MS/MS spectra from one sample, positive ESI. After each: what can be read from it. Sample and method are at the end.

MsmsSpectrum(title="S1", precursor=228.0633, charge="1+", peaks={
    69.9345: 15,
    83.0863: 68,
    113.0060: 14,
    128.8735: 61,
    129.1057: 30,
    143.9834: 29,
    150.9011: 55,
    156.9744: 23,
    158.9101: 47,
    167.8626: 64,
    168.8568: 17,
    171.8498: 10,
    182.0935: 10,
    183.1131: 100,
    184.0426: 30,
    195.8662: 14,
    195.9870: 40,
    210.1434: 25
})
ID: Best ion formula, uncertain: C11H11NNaO3+. This ion alone may not settle the call. Some main peaks are unassigned, so the spectrum may be mixed.

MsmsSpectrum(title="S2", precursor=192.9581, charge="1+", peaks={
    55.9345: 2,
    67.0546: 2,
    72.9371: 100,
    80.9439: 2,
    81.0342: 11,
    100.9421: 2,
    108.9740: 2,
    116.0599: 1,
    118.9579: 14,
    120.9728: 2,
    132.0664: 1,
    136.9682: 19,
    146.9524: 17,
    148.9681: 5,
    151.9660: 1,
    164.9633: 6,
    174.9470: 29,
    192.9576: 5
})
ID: Likely inorganic or metal-containing ion.

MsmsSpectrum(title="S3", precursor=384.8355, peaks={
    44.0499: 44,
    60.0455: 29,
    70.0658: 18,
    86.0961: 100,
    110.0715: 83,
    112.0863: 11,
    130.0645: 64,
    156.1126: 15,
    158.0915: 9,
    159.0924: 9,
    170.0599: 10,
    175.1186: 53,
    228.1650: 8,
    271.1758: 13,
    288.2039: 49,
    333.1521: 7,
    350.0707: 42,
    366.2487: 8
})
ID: Fragments with one fitting formula: 130.0645 C9H8N+, 86.0961 C5H12N+, 44.0499 C2H6N+. No formula scored well. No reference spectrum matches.

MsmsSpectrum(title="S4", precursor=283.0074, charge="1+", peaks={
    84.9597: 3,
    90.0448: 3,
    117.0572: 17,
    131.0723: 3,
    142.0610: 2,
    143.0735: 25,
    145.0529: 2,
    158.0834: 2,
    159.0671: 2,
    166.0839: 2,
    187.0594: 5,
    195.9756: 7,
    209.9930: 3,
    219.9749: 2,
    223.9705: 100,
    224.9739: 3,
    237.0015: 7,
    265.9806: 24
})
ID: Mass differences fit NH3 to 265.9806. Peaks explained: 265.9806 C11H9BrNO2+, 223.9705 C9H7BrNO+. Tentatively 5-Bromo-tryptophan, NC(Cc1c[nH]c2ccc(Br)cc12)C(=O)O or a related isomer (C11H11BrN2O2, [M+H]+).
Candidates for C11H11BrN2O2 [M+H]+, with the chance of each: 5-Bromo-tryptophan, NC(Cc1c[nH]c2ccc(Br)cc12)C(=O)O (0.22); 2-amino-3-(6-bromo-1H-indol-3-yl)propanoic acid, NC(Cc1c[nH]c2cc(Br)ccc12)C(=O)O (0.18); something else (0.60)

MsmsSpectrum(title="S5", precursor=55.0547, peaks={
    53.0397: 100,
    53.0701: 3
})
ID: Best ion formula, uncertain: C4H7+. May be an in-source fragment.

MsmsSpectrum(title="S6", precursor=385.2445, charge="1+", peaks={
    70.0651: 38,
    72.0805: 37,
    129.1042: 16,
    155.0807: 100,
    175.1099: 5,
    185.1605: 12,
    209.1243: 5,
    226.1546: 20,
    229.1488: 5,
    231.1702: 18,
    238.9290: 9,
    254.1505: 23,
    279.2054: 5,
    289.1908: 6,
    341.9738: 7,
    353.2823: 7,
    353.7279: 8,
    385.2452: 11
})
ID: Fragments with one fitting formula: 72.0805 C4H10N+, 70.0651 C4H8N+. No formula scored well. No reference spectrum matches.

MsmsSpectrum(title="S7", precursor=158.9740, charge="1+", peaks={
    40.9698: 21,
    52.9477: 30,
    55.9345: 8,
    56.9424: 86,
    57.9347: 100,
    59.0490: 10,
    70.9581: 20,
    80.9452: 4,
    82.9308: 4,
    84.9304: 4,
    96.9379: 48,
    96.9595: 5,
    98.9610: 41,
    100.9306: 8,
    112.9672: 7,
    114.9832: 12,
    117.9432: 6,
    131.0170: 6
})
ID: Likely inorganic or metal-containing ion.

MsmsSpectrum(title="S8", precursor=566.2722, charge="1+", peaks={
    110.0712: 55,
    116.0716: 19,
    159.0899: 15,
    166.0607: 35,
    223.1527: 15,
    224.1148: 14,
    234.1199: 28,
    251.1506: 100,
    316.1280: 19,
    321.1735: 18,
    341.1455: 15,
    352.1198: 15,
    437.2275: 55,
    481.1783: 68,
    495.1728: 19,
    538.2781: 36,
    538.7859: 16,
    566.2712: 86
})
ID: Mass differences fit C5H7NO3 to 437.2275. Ion C28H36N7O6+, likely [M+H]+ of C28H35N7O6; structure open.

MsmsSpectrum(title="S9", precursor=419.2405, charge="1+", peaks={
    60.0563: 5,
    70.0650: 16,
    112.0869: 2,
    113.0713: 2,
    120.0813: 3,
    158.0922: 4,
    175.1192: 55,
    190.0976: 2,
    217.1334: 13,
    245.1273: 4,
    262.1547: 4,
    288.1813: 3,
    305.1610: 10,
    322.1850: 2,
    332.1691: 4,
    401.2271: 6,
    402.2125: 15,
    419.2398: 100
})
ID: Mass differences fit NH3 to 402.2125, H2O to 401.2271. Main product ions: 175.1192 C6H15N4O2+, 70.0650 C4H8N+. [M+H]+ of C20H30N6O4; probably prolylphenylalanylarginine, NC(N)=NCCCC(NC(=O)C(Cc1ccccc1)NC(=O)C1CCCN1)C(=O)O or a near isomer. Likely class: Polypeptides.
Candidates for C20H30N6O4 [M+H]+, with the chance of each: prolylphenylalanylarginine, NC(N)=NCCCC(NC(=O)C(Cc1ccccc1)NC(=O)C1CCCN1)C(=O)O (0.75); something else (0.25)

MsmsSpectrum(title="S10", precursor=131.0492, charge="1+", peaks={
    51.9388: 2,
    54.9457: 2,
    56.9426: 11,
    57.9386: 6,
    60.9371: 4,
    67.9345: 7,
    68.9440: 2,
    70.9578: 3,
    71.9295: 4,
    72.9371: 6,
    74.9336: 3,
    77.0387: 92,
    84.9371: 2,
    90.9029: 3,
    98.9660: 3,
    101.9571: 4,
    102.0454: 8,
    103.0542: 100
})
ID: Mass differences fit CO to 103.0542. Best ion formula, uncertain: C9H7O+. The call may need more than this one scan.

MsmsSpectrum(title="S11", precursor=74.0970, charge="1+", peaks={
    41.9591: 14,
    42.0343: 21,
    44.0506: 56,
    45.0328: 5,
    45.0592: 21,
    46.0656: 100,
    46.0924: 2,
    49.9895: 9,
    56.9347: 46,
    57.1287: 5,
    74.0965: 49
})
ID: Mass differences fit C2H4 to 46.0656. Best ion formula, uncertain: C4H12N+. The call may need more than this one scan.

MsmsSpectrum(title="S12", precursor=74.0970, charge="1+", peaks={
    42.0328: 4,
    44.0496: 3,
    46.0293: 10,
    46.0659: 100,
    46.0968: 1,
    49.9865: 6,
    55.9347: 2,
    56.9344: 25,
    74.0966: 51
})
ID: Mass differences fit C2H4 to 46.0659. Best ion formula, uncertain: C4H12N+.

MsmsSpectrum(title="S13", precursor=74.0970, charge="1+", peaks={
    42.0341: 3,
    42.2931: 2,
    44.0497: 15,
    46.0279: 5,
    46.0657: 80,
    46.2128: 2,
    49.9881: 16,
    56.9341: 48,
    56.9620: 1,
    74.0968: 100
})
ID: Mass differences fit C2H4 to 46.0657. Best ion formula, uncertain: C4H12N+.

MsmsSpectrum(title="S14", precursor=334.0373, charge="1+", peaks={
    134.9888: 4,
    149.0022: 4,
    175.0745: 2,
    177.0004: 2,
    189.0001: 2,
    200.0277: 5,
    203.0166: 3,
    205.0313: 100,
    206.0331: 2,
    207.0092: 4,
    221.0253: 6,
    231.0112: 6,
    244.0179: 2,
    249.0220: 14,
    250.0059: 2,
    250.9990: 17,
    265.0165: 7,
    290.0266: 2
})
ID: Probably not a sample metabolite as such: iron adduct ion, FeC14H16NO5+.

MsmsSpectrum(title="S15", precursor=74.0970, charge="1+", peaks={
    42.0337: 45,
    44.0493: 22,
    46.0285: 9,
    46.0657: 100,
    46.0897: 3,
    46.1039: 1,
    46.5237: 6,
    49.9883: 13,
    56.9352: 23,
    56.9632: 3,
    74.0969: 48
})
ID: Mass differences fit C2H4 to 46.0657. Ion formula C4H12N+; adduct and structure open. May be an in-source fragment.

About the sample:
Species: Homo sapiens
Mass spectrometer: 6545 Q-TOF LC/MS
Dose: 30 uL injection
Title: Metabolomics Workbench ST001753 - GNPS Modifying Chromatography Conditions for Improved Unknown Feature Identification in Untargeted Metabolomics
Keywords: GNPS
